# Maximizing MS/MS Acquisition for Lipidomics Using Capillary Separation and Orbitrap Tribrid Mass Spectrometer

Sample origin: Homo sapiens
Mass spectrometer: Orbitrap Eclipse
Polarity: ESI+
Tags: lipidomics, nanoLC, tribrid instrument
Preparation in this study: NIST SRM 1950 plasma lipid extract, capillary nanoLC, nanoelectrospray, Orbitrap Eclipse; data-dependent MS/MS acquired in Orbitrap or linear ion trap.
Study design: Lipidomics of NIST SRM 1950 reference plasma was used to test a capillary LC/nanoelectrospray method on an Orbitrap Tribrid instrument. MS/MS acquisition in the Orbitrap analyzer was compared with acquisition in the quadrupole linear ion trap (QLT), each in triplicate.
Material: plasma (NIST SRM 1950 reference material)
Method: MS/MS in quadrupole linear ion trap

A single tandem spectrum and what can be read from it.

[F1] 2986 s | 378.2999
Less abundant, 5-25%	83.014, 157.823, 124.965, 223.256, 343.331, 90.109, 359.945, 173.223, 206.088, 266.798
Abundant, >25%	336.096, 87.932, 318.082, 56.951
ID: Tentative composition C23H40NO3+. A better scan would help confirm this. Much of the strong signal is not assigned to this ion.
